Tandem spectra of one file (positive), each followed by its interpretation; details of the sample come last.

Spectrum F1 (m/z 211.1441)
strong (>30%): 193.134 [C11H17N2O+ (loss of H2O)] 109.076 [C6H9N2+] 153.102 [C8H13N2O+ (loss of C3H6O)] 211.144 [precursor] 80.948
medium (5-30%): 113.964 189.008 148.978 84.960 149.059
weak (<5%): 131.975 167.071 194.138 69.071 [C5H9+] 166.087 [C9H12NO2+ (loss of C2H7N)] 120.081 105.070 207.018 105.034 194.081 70.065 97.040 151.039 152.071 72.081 87.044 56.965 163.958 95.049 121.065 113.920 202.982 60.082 131.084 191.786 107.086
Call: Ion C11H19N2O2+, likely [M+H]+ of C11H18N2O2; structure open. RT 0.7 min.

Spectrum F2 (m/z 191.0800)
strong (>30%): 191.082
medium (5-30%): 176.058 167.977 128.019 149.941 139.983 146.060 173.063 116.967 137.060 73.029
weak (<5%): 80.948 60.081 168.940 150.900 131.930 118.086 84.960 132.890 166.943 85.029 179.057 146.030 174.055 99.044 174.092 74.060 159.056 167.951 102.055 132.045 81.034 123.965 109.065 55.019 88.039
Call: Ion C10H11N2O2+, likely [M+H]+ of C10H10N2O2; structure open. RT 0.7 min.

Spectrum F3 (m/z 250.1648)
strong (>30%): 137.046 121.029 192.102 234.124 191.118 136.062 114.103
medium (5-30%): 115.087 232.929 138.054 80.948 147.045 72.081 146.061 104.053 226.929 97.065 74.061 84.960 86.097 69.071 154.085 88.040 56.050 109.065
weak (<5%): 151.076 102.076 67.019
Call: Composition C11H24NO5+; not identified further. This scan alone may not settle the call. RT 0.7 min.

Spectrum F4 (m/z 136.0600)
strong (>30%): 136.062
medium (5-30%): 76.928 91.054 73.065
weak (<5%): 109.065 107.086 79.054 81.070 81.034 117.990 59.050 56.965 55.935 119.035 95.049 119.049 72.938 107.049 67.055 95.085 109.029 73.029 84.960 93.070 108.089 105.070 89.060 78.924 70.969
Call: Best ion formula, uncertain: C4H10NO4+. May be an in-source fragment. RT 0.7 min.

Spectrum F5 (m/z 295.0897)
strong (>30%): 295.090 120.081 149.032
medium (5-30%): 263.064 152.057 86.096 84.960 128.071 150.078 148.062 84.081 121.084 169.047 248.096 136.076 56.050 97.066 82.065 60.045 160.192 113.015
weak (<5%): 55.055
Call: Mass differences fit CH4O to 263.064, C6H10O4 to 149.032. Small ions: 97.066 C6H9O+, 86.096 C5H12N+, 84.081 C5H10N+, 82.065 C5H8N+, 60.045 C2H6NO+, 56.050 C3H6N+, 55.055 C4H7+. Commonly read as 86.096 (leucine or isoleucine immonium), 84.081 (lysine or pipecolate immonium), though other structures fit. RT 0.7 min.

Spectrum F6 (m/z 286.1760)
strong (>30%): 173.092 [C7H13N2O3+] 70.065 [C4H8N+]
medium (5-30%): 116.071 [C5H10NO2+] 86.097 [C5H12N+] 286.176 [precursor] 72.081 [C4H10N+] 143.118 [C7H15N2O+] 211.144 [C11H19N2O2+ (loss of C2H5NO2)] 183.150 [C10H19N2O+]
weak (<5%): 240.909
Call: Tentatively Ile-Pro-Gly, CCC(C)C(N)C(=O)N1CCCC1C(=O)NCC(=O)O or a related isomer (C13H23N3O4, [M+H]+). Likely class: Carboxylic acids and derivatives. RT 0.7 min.
Chance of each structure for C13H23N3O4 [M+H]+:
0.30 Leu-Pro-Gly, CC(C)CC(N)C(=O)N1CCCC1C(=O)NCC(=O)O
0.10 Ile-Pro-Gly, CCC(C)C(N)C(=O)N1CCCC1C(=O)NCC(=O)O
0.60 none of these

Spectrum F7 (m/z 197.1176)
strong (>30%): 95.049 [C6H7O+] 141.055 [C7H9O3+ (loss of C4H8)] 179.119
medium (5-30%): 133.101 [C10H13+ (loss of CH2O2 + H2O)] 73.029 [C3H5O2+] 137.060 [C8H9O2+ (loss of C3H8O)] 164.057 179.981 174.938 120.081 172.942 179.105 152.071 74.931 152.057 109.101 [C8H13+ (loss of C3H4O3)] 84.960 81.034 [C5H5O+] 84.044 137.096 [C9H13O+ (loss of C2H4O2)] 192.949 107.086 [C8H11+ (loss of C3H6O3)] 161.096 [C11H13O+ (loss of 2 H2O)] 85.028 [C4H5O2+] 86.096 164.070 93.070 [C7H9+] 119.086 [C9H11+ (loss of C2H6O3)] 190.955 180.066 70.066 97.065 [C6H9O+] 179.068 89.060 109.065 [C7H9O+ (loss of C4H8O2)] 138.054
Call: Ion C11H17O3+, likely [M+H]+ of C11H16O3; structure open. RT 0.7 min.

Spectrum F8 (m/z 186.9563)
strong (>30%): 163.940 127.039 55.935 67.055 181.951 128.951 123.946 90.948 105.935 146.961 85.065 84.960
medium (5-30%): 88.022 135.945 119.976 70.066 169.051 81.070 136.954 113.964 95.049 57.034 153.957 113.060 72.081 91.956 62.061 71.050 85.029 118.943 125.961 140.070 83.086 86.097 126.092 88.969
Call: Likely inorganic or metal-containing ion. This scan alone may not settle the call. RT 0.7 min.

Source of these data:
Source given for the study: environmental samples
Acquired on: Q Exactive
Preparation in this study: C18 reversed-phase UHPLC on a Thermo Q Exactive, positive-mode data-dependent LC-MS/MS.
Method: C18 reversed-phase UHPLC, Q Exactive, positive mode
Dataset: EMP 500 Metabolomics
Keywords: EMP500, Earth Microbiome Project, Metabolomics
